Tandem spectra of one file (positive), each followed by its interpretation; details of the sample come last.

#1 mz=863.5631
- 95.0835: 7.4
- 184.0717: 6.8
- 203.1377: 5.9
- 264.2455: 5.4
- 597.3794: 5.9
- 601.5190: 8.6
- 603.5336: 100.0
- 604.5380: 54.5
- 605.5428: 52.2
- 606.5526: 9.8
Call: Ion C45H84O13P+, likely [M+H]+ of C45H83O13P; structure open. Likely class: Glycerophospholipids. Eluted at 7.2 min.
Peak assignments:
  603.5336 C39H71O4+
  604.5380 C39H72O4+•
  605.5428 C39H73O4+

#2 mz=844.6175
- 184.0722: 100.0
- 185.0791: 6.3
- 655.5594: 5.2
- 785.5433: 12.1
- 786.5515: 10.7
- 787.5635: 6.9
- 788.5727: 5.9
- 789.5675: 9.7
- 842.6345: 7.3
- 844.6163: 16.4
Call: Ion formula probably C48H88NNaO7P+. Eluted at 9.9 min.
Peak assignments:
  185.0791 C9H13O4+
  785.5433 C45H79NaO7P+ (loss of C3H9N)
  786.5515 C45H80NaO7P+•
  844.6163 C48H88NNaO7P+ precursor

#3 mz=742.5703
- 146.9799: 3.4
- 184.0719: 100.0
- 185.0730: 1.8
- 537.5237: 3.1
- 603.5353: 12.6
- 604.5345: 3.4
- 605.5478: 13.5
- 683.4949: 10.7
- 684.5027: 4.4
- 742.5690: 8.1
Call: Probably PC O-34:3, C42H80NO7P, as [M+H]+. Eluted at 9.1 min.
Peak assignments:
  184.0719 C5H15NO4P+
  605.5478 C39H73O4+ (loss of C3H8NO3P)
  683.4949 C39H72O7P+ (loss of C3H9N)
  742.5690 C42H81NO7P+ precursor

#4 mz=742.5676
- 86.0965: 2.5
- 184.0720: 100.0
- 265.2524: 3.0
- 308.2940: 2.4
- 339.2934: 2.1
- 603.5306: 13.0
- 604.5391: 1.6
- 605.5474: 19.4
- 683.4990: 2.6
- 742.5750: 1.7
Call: Ion C42H81NO7P+, likely [M+H]+ of C42H80NO7P; structure open. Likely class: Glycerophospholipids. This scan alone may not settle the call. Eluted at 8.6 min.
Peak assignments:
  184.0720 C5H15NO4P+
  603.5306 C39H71O4+ (loss of C3H10NO3P)
  605.5474 C39H73O4+ (loss of C3H8NO3P)
  742.5750 C42H81NO7P+ precursor

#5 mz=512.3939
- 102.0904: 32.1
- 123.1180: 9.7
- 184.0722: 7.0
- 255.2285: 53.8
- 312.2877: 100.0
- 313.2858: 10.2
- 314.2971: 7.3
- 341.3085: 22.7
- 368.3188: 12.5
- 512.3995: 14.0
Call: Ion formula probably C29H54NO6+. This scan alone may not settle the call. Eluted at 7.4 min.
Peak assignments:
  102.0904 C5H12NO+
  255.2285 C16H31O2+
  312.2877 C19H38NO2+

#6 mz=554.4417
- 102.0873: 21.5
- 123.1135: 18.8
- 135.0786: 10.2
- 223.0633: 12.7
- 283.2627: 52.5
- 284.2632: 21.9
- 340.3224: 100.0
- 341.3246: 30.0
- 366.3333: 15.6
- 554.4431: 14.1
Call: The ion is C32H60NO6+. This scan alone may not settle the call. Eluted at 8.7 min.

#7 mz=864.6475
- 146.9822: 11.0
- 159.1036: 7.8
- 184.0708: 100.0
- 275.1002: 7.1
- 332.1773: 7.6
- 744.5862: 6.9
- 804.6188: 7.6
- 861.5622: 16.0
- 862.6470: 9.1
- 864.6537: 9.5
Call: Probably PC 42:5, C50H90NO8P, as [M+H]+. Eluted at 10.0 min.
Peak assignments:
  146.9822 C4H4O4P+
  184.0708 C5H15NO4P+
  275.1002 C12H20O5P+
  804.6188 C48H87NO6P+ (loss of C2H4O2)

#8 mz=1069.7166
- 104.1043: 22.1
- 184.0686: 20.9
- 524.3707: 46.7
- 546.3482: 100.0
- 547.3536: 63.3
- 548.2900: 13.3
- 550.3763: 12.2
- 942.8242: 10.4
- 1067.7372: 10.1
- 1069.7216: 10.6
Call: Ion formula probably C52H108N2NaO14P2+. This scan alone may not settle the call. Some main peaks are unassigned, so the spectrum may be mixed. Eluted at 7.4 min.

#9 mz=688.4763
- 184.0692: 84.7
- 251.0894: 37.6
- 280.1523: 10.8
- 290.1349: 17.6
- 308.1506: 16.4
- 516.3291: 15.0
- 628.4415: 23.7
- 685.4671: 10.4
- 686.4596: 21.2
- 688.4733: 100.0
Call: Ion formula probably C40H66NO8+. This scan alone may not settle the call. Eluted at 10.2 min.

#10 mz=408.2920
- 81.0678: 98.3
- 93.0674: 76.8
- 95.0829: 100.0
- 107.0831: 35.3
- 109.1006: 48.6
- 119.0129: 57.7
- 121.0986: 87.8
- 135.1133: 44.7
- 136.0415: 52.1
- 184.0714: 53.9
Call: By mass alone: 109.1006 C8H13+. Formula: undetermined. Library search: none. Eluted at 7.7 min.

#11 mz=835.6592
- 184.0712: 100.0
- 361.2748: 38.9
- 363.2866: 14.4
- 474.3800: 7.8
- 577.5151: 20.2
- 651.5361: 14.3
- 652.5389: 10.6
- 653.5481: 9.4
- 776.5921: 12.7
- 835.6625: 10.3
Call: Tentatively the lipid SM 44:5;O2 (C49H91N2O6P, [M+H]+). This scan alone may not settle the call. Eluted at 8.8 min.
Peak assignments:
  184.0712 C5H15NO4P+
  363.2866 C23H39O3+
  651.5361 C35H76N2O6P+ (loss of C14H16)
  652.5389 C39H75NO4P+ (loss of C10H17NO2)
  776.5921 C46H83NO6P+ (loss of C3H9N)
  835.6625 C49H92N2O6P+ precursor

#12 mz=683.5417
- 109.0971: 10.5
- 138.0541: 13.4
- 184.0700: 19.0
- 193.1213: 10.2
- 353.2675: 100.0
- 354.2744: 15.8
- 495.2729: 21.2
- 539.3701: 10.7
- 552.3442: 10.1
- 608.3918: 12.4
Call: The ion is C38H76NaO8+. This scan alone may not settle the call. Eluted at 8.4 min.
Peak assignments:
  193.1213 C12H17O2+
  353.2675 C21H37O4+

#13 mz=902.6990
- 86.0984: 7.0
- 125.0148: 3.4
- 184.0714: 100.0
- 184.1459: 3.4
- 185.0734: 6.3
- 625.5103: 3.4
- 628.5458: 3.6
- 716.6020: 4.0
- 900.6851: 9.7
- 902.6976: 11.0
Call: Ion formula probably C54H97NO7P+. Eluted at 9.4 min.
Peak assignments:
  184.0714 C5H15NO4P+
  716.6020 C45H83NO3P+ (loss of C9H14O4)
  902.6976 C54H97NO7P+ precursor

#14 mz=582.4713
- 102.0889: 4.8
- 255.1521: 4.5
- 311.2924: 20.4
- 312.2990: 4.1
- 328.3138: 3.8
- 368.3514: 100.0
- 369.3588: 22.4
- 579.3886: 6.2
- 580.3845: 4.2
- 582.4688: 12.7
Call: The ion is C34H64NO6+. This scan alone may not settle the call. Eluted at 9.9 min.
Peak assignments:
  311.2924 C20H39O2+
  368.3514 C23H46NO2+
  582.4688 C34H64NO6+ precursor

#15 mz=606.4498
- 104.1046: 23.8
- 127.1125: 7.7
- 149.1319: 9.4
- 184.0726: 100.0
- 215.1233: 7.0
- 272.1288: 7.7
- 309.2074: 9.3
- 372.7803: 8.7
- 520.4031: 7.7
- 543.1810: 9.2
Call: Ion C32H65NO7P+, likely [M+H]+ of C32H64NO7P; structure open. Likely class: Glycerophospholipids. Eluted at 9.1 min.
Peak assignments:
  149.1319 C11H17+
  184.0726 C5H15NO4P+

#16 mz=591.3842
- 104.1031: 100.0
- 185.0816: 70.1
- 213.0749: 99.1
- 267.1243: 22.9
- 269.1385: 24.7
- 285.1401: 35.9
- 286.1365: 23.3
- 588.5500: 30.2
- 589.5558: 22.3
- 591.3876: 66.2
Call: Formula: undetermined. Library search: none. Eluted at 10.1 min.

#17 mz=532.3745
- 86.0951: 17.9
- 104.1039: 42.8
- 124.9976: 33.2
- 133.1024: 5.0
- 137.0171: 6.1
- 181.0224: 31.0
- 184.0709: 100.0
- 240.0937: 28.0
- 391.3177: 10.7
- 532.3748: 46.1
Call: Ion C28H55NO6P+, likely [M+H]+ of C28H54NO6P; structure open. Likely class: Glycerophospholipids. Eluted at 7.3 min.
Peak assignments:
  86.0951 C5H12N+
  124.9976 C2H6O4P+
  184.0709 C5H15NO4P+
  391.3177 C25H43O3+ (loss of C3H12NO3P)
  532.3748 C28H55NO6P+ precursor

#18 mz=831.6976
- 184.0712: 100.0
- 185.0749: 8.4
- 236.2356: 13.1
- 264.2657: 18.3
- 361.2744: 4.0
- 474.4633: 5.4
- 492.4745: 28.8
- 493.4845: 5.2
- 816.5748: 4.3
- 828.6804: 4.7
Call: Probably PC O-40:1, C48H96NO7P, as [M+H]+. What was isolated is the M+1 isotope of that ion. Eluted at 9.7 min.

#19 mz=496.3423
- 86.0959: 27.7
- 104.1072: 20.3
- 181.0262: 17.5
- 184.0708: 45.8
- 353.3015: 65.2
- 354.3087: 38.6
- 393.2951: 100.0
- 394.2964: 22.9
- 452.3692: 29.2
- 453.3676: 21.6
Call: By mass alone: 104.1072 C5H14NO+, 86.0959 C5H12N+. Formula: undetermined. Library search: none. Eluted at 7.2 min.

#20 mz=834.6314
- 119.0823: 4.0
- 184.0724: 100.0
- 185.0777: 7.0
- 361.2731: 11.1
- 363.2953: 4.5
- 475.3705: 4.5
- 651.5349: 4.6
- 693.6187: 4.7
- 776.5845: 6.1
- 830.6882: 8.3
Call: Ion formula probably C49H89NO7P+. This scan alone may not settle the call. Eluted at 8.8 min.
Peak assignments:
  184.0724 C5H15NO4P+
  776.5845 C46H83NO6P+ (loss of C3H6O)

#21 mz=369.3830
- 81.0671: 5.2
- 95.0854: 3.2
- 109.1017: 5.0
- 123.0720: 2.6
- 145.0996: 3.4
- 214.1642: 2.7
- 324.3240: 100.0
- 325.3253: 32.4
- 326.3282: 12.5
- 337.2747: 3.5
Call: [M+H]+ of C23H48N2O; a weak lead is Stearamidopropyl dimethylamine, CCCCCCCCCCCCCCCCCC(=O)NCCCN(C)C or something close to it. This scan alone may not settle the call. Eluted at 8.0 min.
Possible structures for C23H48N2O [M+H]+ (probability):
  0.60 Stearamidopropyl dimethylamine, CCCCCCCCCCCCCCCCCC(=O)NCCCN(C)C
  0.05 N-[3-(dimethylamino)propyl]-16-methylheptadecanamide, CC(C)CCCCCCCCCCCCCCC(=O)NCCCN(C)C
  0.35 not listed
Peak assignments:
  324.3240 C21H42NO+ (loss of C2H7N)

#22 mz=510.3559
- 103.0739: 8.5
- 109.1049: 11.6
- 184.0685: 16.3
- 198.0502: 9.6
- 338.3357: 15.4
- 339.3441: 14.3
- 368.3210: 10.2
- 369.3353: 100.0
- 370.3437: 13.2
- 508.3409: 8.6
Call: Ion formula probably C25H53NO7P+. Likely class: Glycerophospholipids. Eluted at 8.1 min.
Peak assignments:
  103.0739 C5H11O2+
  198.0502 C5H13NO5P+
  369.3353 C23H45O3+ (loss of C2H8NO4P)

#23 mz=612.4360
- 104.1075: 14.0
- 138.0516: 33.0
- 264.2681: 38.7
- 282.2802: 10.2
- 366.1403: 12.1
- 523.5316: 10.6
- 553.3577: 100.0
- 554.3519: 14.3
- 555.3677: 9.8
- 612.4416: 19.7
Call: Tentatively the lipid LPC O-24:2 (C32H64NO6P, [M+Na]+). Another ion of the same compound would help confirm this. Eluted at 8.7 min.
Peak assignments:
  138.0516 C5H9NNaO2+
  264.2681 C18H34N+
  553.3577 C29H55NaO6P+ (loss of C3H9N)
  554.3519 C28H54NNaO6P+ (loss of C4H10)

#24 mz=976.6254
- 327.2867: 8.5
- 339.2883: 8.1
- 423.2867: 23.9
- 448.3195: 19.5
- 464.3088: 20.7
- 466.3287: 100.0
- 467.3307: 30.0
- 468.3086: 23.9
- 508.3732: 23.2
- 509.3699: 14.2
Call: Ion formula probably C46H96N3O14P2+. Another ion of the same compound would help confirm this. Eluted at 7.0 min.
Peak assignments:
  327.2867 C20H39O3+

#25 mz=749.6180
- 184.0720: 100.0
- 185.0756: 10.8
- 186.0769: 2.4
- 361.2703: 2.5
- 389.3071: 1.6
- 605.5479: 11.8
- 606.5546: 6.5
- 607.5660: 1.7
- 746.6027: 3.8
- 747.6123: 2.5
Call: Ranked ion formulas (unconfirmed): C41H86N2O7P+ 0.10. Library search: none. Eluted at 10.0 min.

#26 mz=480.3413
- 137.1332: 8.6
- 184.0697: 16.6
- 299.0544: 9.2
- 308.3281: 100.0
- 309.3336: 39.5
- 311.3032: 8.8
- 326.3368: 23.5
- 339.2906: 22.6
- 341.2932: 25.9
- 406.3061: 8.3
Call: Ion formula probably C24H51NO6P+. Eluted at 7.8 min.
Peak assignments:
  308.3281 C21H42N+ (loss of C3H9O6P)
  326.3368 C21H44NO+ (loss of C3H7O5P)
  406.3061 C21H45NO4P+ (loss of C3H6O2)

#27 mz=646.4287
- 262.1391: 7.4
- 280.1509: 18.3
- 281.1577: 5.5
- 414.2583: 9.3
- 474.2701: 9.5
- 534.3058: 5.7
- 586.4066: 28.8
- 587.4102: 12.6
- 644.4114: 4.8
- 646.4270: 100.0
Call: Ion formula probably C35H61NNaO8+. Eluted at 9.7 min.
Peak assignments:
  262.1391 C13H21NNaO3+
  281.1577 C12H25O7+
  414.2583 C23H37NNaO4+
  646.4270 C35H61NNaO8+ precursor

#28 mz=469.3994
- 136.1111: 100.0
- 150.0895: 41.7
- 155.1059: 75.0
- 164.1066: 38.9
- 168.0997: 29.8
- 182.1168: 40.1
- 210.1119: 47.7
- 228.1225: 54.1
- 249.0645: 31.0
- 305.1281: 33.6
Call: By mass alone: 164.1066 C10H14NO+, 155.1059 C9H15O2+, 136.1111 C9H14N+. Ranked ion formulas (unconfirmed): C27H53N2O4+ 0.38. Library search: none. Eluted at 9.8 min.

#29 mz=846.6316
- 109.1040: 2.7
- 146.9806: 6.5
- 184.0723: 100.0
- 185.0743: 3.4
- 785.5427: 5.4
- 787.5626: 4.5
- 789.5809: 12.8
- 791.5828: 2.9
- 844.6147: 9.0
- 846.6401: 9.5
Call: Tentatively the lipid PC O-42:7 (C50H88NO7P, [M+H]+). This scan alone may not settle the call. Eluted at 9.2 min.
Peak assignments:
  184.0723 C5H15NO4P+
  787.5626 C47H80O7P+ (loss of C3H9N)
  846.6401 C50H89NO7P+ precursor

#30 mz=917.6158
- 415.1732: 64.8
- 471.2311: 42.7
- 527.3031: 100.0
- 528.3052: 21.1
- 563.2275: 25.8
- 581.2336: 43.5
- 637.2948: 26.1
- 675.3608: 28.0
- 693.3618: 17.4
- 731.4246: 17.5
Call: Ion formula probably C56H85O10+. This scan alone may not settle the call. Eluted at 10.1 min.

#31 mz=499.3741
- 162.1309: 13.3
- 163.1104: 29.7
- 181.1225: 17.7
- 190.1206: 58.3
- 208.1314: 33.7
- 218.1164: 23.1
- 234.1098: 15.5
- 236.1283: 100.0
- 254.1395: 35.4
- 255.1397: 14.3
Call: Ion formula probably C27H51N2O6+. Eluted at 8.7 min.
Peak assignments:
  163.1104 C11H15O+
  190.1206 C12H16NO+
  208.1314 C12H18NO2+
  218.1164 C13H16NO2+
  234.1098 C13H16NO3+
  236.1283 C16H16N2+•
  254.1395 C16H18N2O+•

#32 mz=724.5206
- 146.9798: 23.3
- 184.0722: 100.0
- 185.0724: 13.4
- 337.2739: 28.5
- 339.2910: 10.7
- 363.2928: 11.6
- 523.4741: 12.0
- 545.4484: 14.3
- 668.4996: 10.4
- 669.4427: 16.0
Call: The ion is C41H75NO7P+. Likely class: Glycerophospholipids. This scan alone may not settle the call. Eluted at 10.2 min.
Peak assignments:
  184.0722 C5H15NO4P+
  337.2739 C24H35N+•
  339.2910 C24H37N+•
  523.4741 C36H61NO+•
  545.4484 C35H61O4+ (loss of C6H14NO3P)
  668.4996 C38H71NO6P+ (loss of C3H4O)

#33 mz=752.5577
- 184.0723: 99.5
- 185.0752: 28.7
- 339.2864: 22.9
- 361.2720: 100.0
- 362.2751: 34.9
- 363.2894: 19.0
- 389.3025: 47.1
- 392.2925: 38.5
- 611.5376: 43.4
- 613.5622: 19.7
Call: Ion formula probably C41H80NNaO7P+. Another ion of the same compound would help confirm this. Eluted at 7.6 min.
Peak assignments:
  361.2720 C23H37O3+
  363.2894 C26H37N+•
  389.3025 C25H41O3+
  392.2925 C27H38NO+
  613.5622 C38H78O3P+ (loss of C3H2NNaO4)

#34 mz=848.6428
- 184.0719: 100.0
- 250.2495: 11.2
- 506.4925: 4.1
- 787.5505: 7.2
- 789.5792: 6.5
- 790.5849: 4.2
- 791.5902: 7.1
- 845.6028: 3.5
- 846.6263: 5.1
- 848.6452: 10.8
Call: Tentatively the lipid PC O-42:6 (C50H90NO7P, [M+H]+). This scan alone may not settle the call. Eluted at 10.2 min.
Peak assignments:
  184.0719 C5H15NO4P+
  250.2495 C17H32N+
  791.5902 C47H84O7P+ (loss of C3H7N)
  848.6452 C50H91NO7P+ precursor

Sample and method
Source: Homo sapiens
Acquired on: maXis
Method: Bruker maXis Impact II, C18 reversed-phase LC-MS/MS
Material: sputum
Clinical group: cystic fibrosis
Extract: ethyl acetate and methanol
Title: Longitudinal CF Sputum Samples
MassIVE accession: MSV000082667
